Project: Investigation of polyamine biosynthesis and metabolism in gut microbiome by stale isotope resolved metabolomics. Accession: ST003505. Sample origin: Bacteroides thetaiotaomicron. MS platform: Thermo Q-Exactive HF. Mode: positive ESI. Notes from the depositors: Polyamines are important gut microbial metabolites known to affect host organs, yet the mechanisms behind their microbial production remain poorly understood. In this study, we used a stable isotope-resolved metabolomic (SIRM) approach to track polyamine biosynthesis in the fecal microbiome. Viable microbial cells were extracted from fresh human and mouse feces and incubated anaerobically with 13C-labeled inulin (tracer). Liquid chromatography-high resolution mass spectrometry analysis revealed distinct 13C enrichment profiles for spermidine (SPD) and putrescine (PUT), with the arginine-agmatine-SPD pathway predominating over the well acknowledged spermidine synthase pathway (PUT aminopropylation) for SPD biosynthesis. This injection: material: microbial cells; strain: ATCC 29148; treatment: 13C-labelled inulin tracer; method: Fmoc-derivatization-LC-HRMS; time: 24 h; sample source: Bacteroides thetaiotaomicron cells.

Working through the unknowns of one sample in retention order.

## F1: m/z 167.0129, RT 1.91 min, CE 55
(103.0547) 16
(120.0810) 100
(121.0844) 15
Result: No annotation. The spectrum may be mixed.

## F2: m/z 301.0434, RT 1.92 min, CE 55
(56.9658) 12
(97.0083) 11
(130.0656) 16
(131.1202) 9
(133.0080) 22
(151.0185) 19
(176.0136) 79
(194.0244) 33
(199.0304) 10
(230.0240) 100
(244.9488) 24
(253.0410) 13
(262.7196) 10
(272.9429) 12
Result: Not annotated. The spectrum may be mixed.

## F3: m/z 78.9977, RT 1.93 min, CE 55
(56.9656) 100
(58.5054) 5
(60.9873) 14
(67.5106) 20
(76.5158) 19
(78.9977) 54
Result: Reads as inorganic or metal-containing ion.

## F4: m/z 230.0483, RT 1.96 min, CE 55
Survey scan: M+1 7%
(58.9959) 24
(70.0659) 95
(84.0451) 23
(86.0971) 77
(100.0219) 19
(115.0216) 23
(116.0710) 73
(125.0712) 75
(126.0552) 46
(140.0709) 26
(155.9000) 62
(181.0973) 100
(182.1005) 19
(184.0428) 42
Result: Best ion formula, uncertain: C9H12NO4S+. The call may need more than this one scan.

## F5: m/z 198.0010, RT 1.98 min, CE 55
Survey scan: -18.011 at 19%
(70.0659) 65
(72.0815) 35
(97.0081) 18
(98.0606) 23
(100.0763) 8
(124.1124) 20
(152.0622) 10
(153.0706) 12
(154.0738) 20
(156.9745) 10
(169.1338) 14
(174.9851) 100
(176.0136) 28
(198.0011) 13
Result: Unknown.

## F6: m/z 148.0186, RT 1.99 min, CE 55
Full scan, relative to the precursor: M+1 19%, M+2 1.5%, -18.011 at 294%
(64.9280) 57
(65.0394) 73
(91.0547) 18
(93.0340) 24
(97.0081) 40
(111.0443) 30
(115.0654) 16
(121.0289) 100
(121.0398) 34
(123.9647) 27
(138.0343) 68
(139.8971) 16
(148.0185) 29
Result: No annotation.

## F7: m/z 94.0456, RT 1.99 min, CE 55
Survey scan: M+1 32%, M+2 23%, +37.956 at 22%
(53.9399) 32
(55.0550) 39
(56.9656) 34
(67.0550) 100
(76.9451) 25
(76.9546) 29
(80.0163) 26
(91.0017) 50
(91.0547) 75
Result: Not annotated.

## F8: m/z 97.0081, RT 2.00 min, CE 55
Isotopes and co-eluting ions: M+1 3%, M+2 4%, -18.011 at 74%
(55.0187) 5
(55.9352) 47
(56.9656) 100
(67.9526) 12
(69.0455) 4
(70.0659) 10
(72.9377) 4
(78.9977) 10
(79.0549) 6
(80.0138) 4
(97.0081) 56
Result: Reads as inorganic or metal-containing ion.

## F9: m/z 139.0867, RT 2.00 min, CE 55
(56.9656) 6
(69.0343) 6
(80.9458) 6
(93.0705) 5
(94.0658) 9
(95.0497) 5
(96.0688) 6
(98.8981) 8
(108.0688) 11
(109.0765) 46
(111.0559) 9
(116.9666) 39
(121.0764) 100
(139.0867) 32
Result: Likely formula C7H10N2O ([M+H]+, ion C7H11N2O+). The spectrum may be mixed.
Structure candidates for C7H10N2O [M+H]+, most likely first: 0.23 2-(3-methylpyrazin-2-yl)ethanol, Cc1nccnc1CCO | 0.21 2-(6-methylpyrazin-2-yl)ethanol, Cc1cncc(CCO)n1 | 0.05 2-(5-methylpyrazin-2-yl)ethanol, Cc1cnc(CCO)cn1 | 0.03 3-(2-methyl-1H-imidazol-5-yl)prop-2-en-1-ol, Cc1ncc(C=CCO)[nH]1 | 0.48 not listed
Peaks: 69.0343 C4H5O+ (C3H6N2 lost) | 94.0658 C6H8N+ (CH3NO lost) | 95.0497 C6H7O+ (CH4N2 lost) | 108.0688 C6H8N2+• | 109.0765 C6H9N2+ (CH2O lost) | 111.0559 C5H7N2O+ (C2H4 lost) | 121.0764 C7H9N2+ (H2O lost) | 139.0867 precursor

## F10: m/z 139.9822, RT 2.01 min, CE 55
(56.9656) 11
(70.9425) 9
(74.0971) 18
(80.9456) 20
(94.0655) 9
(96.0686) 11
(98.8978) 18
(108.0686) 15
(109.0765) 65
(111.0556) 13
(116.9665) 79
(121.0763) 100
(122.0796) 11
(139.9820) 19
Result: No confident match or formula.

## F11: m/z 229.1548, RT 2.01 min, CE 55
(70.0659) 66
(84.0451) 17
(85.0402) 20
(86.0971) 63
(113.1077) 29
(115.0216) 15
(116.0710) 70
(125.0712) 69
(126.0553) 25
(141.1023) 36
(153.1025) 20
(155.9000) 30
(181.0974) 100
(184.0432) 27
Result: Best ion formula, uncertain: C11H21N2O3+. Likely class: Carboxylic acids and derivatives. The spectrum may be mixed.
Structure candidates for C11H20N2O3 [M+H]+, most likely first: 0.20 Leucylproline, CC(C)CC(N)C(=O)N1CCCC1C(=O)O | 0.17 H-Ile-Pro-OH, CCC(C)C(N)C(=O)N1CCCC1C(=O)O | 0.63 not listed
Peaks: 70.0659 C4H8N+ | 84.0451 C4H6NO+ | 85.0402 C3H5N2O+ | 86.0971 C5H12N+ | 113.1077 C6H13N2+ | 116.0710 C5H10NO2+ | 125.0712 C6H9N2O+ | 126.0553 C6H8NO2+ | 141.1023 C7H13N2O+ (C4H8O2 lost) | 153.1025 C8H13N2O+ (C3H8O2 lost) | 181.0974 C9H13N2O2+ (C2H8O lost)

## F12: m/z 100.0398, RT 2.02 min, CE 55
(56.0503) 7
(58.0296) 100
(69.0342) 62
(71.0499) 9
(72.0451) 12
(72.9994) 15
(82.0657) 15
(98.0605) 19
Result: Best ion formula, uncertain: C4H6NO2+. The spectrum may be mixed.
Peaks: 56.0503 C3H6N+ (CO2 lost) | 58.0296 C2H4NO+ (C2H2O lost) | 72.0451 C3H6NO+ (CO lost)

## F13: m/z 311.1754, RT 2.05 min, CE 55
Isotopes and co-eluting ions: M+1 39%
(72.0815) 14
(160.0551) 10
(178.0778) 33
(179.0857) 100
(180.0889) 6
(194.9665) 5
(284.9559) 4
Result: [M+H]+ of C19H22N2O2; best candidate, uncertain: NCCCCNC(=O)OCC1c2ccccc2-c2ccccc21. Likely class: Fluorenes. This scan alone may not settle the call.
Structure candidates for C19H22N2O2 [M+H]+, most likely first: 0.59 NCCCCNC(=O)OCC1c2ccccc2-c2ccccc21 | 0.41 not listed
Peaks: 72.0815 C4H10N+ | 178.0778 C14H10+• | 179.0857 C14H11+

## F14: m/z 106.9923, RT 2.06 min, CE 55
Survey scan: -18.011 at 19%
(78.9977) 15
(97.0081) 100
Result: Probably not a sample metabolite as such: aluminium adduct ion, AlCH4O4+.

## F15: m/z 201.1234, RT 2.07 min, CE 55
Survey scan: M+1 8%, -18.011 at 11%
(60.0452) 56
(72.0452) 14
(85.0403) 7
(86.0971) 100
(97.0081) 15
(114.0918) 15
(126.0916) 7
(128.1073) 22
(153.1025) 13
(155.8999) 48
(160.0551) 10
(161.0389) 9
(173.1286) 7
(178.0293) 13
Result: Likely formula C9H16N2O3 ([M+H]+, ion C9H17N2O3+).
Structure candidates for C9H16N2O3 [M+H]+, most likely first: 0.43 CC(C)CC1N=C(O)C(CO)N=C1O | 0.05 Cyclo-(Ile-Ser), CCC(C)C1NC(=O)C(CO)NC1=O | 0.52 not listed
Peaks: 60.0452 C2H6NO+ | 72.0452 C3H6NO+ | 85.0403 C3H5N2O+ | 86.0971 C5H12N+ | 114.0918 C6H12NO+ (C3H5NO2 lost) | 126.0916 C7H12NO+ (C2H5NO2 lost) | 128.1073 C7H14NO+ (C2H3NO2 lost) | 153.1025 C8H13N2O+ (CH4O2 lost) | 173.1286 C8H17N2O2+ (CO lost)

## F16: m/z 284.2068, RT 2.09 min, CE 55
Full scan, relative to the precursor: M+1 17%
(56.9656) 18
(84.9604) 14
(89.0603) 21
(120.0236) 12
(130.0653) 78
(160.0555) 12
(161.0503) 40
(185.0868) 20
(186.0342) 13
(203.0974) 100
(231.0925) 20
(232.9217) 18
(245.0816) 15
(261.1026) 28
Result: Not annotated.

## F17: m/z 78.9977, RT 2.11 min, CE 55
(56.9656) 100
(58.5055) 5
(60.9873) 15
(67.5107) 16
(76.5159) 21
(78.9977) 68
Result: Reads as inorganic or metal-containing ion.

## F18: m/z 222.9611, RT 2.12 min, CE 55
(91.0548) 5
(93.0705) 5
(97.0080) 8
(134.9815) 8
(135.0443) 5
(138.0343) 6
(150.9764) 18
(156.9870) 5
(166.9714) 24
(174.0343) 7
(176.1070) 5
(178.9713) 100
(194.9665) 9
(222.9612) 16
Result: Reads as inorganic or metal-containing ion. The spectrum may be mixed.

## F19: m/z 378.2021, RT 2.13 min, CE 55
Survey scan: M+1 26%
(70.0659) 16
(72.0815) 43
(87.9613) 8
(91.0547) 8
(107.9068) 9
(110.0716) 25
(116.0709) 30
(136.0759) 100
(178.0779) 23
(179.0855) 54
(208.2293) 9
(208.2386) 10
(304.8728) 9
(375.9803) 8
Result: [M+H]+ of C19H27N3O5; a weak lead is Tyr-Val-Pro, CC(C)C(NC(=O)C(N)Cc1ccc(O)cc1)C(=O)N1CCCC1C(=O)O or something close to it. Likely class: Carboxylic acids and derivatives.
Structure candidates for C19H27N3O5 [M+H]+, most likely first: 0.37 Tyr-Val-Pro, CC(C)C(NC(=O)C(N)Cc1ccc(O)cc1)C(=O)N1CCCC1C(=O)O | 0.08 Val-Tyr-Pro, CC(C)C(N)C(=O)NC(Cc1ccc(O)cc1)C(=O)N1CCCC1C(=O)O | 0.55 not listed
Peaks: 70.0659 C4H8N+ | 72.0815 C4H10N+ | 91.0547 C7H7+ | 110.0716 C5H8N3+ | 116.0709 C5H10NO2+ | 136.0759 C8H10NO+ | 178.0779 C14H10+• | 179.0855 C14H11+

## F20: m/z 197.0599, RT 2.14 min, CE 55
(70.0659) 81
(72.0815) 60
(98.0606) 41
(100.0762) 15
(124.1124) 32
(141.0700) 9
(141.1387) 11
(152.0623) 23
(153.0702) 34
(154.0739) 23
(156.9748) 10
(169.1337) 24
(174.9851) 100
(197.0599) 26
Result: Mass differences fit CO2 to 153.0702. Fragments with one fitting formula: 141.0700 C11H9+, 100.0762 C5H10NO+, 72.0815 C4H10N+, 70.0659 C4H8N+. The spectrum may be mixed.

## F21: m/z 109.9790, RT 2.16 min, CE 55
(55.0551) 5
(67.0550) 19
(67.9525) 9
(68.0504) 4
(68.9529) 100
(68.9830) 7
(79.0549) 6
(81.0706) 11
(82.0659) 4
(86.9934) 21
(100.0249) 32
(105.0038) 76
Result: Unknown. The spectrum may be mixed.

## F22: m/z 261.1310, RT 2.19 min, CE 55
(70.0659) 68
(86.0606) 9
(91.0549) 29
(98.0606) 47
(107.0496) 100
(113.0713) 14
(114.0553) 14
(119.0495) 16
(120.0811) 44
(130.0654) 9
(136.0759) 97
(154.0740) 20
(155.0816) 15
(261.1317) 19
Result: Fragments with one fitting formula: 155.0816 C7H11N2O2+, 136.0759 C8H10NO+, 120.0811 C8H10N+, 114.0553 C5H8NO2+, 113.0713 C5H9N2O+, 107.0496 C7H7O+, 98.0606 C5H8NO+, 91.0549 C7H7+, 86.0606 C4H8NO+, 70.0659 C4H8N+. The spectrum may be mixed.

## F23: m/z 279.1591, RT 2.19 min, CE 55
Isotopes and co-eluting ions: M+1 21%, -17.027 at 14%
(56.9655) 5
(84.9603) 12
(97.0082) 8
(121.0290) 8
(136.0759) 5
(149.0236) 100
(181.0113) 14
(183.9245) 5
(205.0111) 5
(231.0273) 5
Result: [M+H]+ of C16H22O4; a weak lead is Dibutyl phthalate, CCCCOC(=O)c1ccccc1C(=O)OCCCC or something close to it. Likely class: Benzene and substituted derivatives.
Structure candidates for C16H22O4 [M+H]+, most likely first: 0.54 Dibutyl phthalate, CCCCOC(=O)c1ccccc1C(=O)OCCCC | 0.14 Diisobutyl phthalate, CC(C)COC(=O)c1ccccc1C(=O)OCC(C)C | 0.32 not listed
Peaks: 121.0290 C7H5O2+ | 149.0236 C8H5O3+

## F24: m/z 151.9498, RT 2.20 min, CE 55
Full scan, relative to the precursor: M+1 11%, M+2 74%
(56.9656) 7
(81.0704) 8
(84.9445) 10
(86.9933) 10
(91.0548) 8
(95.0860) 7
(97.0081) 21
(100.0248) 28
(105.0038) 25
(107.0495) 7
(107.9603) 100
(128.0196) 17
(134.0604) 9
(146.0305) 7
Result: Mass differences fit CO2 to 107.9603.

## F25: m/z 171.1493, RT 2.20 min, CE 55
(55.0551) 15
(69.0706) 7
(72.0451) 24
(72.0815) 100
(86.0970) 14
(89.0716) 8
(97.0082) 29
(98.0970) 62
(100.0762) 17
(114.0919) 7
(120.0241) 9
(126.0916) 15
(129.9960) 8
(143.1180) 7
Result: Likely formula C9H18N2O ([M+H]+, ion C9H19N2O+). The spectrum may be mixed.
Peaks: 55.0551 C4H7+ | 69.0706 C5H9+ | 72.0451 C3H6NO+ (C6H13N lost) | 72.0815 C4H10N+ (C5H9NO lost) | 86.0970 C5H12N+ (C4H7NO lost) | 89.0716 C3H9N2O+ (C6H10 lost) | 98.0970 C6H12N+ (C3H7NO lost) | 100.0762 C5H10NO+ (C4H9N lost) | 114.0919 C6H12NO+ (C3H7N lost) | 126.0916 C7H12NO+ (C2H7N lost) | 143.1180 C7H15N2O+ (C2H4 lost)

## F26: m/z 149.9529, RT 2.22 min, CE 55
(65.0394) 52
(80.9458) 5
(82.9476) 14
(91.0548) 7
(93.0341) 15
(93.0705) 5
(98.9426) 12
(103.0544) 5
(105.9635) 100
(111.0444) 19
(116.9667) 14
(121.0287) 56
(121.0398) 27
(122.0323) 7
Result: Mass differences fit CO2 to 105.9635.

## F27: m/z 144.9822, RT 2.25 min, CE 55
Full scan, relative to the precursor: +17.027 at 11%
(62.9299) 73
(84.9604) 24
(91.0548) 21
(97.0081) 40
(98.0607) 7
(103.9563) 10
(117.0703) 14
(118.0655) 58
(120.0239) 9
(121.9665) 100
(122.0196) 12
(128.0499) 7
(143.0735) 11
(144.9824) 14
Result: Reads as inorganic or metal-containing ion.

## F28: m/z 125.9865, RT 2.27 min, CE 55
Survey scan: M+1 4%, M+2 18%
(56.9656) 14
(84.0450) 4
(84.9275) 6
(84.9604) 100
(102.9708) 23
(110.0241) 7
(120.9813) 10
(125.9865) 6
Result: Probably not a sample metabolite as such: calcium adduct ion, CaC3H4NO2+.

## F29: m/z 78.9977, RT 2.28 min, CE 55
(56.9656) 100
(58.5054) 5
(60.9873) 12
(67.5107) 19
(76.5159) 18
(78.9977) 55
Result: Reads as inorganic or metal-containing ion.
